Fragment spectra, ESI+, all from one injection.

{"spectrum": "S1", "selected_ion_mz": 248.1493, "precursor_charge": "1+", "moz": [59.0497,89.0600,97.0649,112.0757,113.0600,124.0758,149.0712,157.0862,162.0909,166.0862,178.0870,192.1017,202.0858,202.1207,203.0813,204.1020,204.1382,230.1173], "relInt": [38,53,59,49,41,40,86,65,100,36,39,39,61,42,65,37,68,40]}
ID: C11H22NO5+; most likely C11H21NO5 as [M+H]+. No structure assigned. This scan alone may not settle the call. Observed at 2.8 min.
Peaks: 59.0497 C3H7O+; 89.0600 C4H9O2+; 97.0649 C6H9O+; 112.0757 C6H10NO+; 113.0600 C6H9O2+; 124.0758 C7H10NO+; 157.0862 C8H13O3+ (loss of C3H9NO2); 162.0909 C10H12NO+ (loss of CH10O4); 166.0862 C9H12NO2+ (loss of C2H10O3); 178.0870 C10H12NO2+ (loss of CH10O3)

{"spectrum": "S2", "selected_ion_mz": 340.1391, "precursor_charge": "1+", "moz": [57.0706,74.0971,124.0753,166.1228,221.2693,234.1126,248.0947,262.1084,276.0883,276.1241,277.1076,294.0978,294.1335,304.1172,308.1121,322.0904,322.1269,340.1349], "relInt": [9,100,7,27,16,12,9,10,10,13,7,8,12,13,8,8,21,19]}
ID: C16H22NO7+; most likely C16H21NO7 as [M+H]+. No structure assigned. Observed at 2.9 min.
Peaks: 57.0706 C4H9+; 74.0971 C4H12N+; 124.0753 C7H10NO+; 166.1228 C10H16NO+; 234.1126 C13H16NO3+; 262.1084 C14H16NO4+ (loss of C2H6O3); 276.1241 C15H18NO4+ (loss of CH2O2 + H2O); 277.1076 C15H17O5+ (loss of CH5NO2); 294.0978 C14H16NO6+ (loss of C2H6O); 294.1335 C15H20NO5+ (loss of CH2O2)

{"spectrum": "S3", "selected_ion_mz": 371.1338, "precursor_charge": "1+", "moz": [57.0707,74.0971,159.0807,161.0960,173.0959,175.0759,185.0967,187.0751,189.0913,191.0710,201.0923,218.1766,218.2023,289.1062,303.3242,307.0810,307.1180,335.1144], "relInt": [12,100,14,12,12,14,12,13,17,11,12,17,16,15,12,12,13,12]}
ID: C17H23O9+; most likely C17H22O9 as [M+H]+. No structure assigned. Observed at 2.9 min.
Peaks: 57.0707 C4H9+; 159.0807 C11H11O+; 161.0960 C11H13O+; 173.0959 C12H13O+; 175.0759 C11H11O2+; 185.0967 C13H13O+; 187.0751 C12H11O2+; 189.0913 C12H13O2+; 191.0710 C11H11O3+; 201.0923 C13H13O2+; 307.0810 C15H15O7+ (loss of C2H8O2); 307.1180 C16H19O6+ (loss of CH2O2 + H2O)

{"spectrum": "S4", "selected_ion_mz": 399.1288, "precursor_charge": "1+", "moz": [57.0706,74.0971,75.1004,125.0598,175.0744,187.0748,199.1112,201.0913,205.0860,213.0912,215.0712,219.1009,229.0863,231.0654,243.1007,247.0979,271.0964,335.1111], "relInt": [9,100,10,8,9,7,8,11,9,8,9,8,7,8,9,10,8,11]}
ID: C18H23O10+; most likely C18H22O10 as [M+H]+. No structure assigned. Some main peaks are unassigned, so the spectrum may be mixed. Observed at 2.9 min.

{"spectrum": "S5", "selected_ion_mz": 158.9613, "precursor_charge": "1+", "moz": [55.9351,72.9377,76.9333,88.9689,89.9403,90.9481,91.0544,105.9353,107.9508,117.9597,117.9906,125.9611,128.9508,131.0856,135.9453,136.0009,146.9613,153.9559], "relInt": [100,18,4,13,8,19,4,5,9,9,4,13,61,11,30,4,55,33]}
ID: Reads as inorganic or metal-containing ion. Observed at 2.9 min.

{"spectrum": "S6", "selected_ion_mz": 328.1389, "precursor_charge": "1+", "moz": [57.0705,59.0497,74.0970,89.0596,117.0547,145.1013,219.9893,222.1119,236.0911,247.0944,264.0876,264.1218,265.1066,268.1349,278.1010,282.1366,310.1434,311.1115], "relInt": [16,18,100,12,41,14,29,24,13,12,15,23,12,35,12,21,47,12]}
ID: Tentative composition C15H22NO7+. Observed at 2.9 min.
Peaks: 57.0705 C4H9+; 59.0497 C3H7O+; 74.0970 C4H12N+; 89.0596 C4H9O2+; 117.0547 C5H9O3+; 145.1013 C11H13+; 264.0876 C13H14NO5+ (loss of C2H8O2)

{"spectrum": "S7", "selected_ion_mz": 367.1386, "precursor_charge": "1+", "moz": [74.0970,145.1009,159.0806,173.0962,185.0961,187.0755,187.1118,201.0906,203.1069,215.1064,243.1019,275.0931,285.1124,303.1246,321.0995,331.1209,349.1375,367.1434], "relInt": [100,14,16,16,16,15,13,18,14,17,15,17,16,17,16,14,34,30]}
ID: C18H23O8+; most likely C18H22O8 as [M+H]+. No structure assigned. Observed at 3.0 min.
Peaks: 145.1009 C11H13+; 159.0806 C11H11O+; 173.0962 C12H13O+; 185.0961 C13H13O+; 187.0755 C12H11O2+; 187.1118 C13H15O+; 201.0906 C13H13O2+; 203.1069 C13H15O2+; 215.1064 C14H15O2+; 243.1019 C15H15O3+; 285.1124 C17H17O4+ (loss of CH6O4); 367.1434 C18H23O8+ precursor

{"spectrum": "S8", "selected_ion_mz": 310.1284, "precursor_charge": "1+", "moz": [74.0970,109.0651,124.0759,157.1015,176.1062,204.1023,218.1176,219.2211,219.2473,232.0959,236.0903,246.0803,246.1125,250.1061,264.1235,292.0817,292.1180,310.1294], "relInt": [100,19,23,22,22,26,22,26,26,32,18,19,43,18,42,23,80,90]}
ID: C15H20NO6+; most likely C15H19NO6 as [M+H]+. No structure assigned. Observed at 3.0 min.
Peaks: 74.0970 C4H12N+; 109.0651 C7H9O+; 124.0759 C7H10NO+; 157.1015 C12H13+; 204.1023 C12H14NO2+; 218.1176 C13H16NO2+ (loss of C2H4O4); 246.1125 C14H16NO3+ (loss of CH2O2 + H2O); 264.1235 C14H18NO4+ (loss of CH2O2); 292.1180 C15H18NO5+ (loss of H2O); 310.1294 C15H20NO6+ precursor

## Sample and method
Source given for the study: environmental samples
MS platform: Q Exactive
This injection: material: seawater dissolved organic matter (PPL extract); method: LC-MS/MS positive mode, Q Exactive; setting: CTD cast seawater
Data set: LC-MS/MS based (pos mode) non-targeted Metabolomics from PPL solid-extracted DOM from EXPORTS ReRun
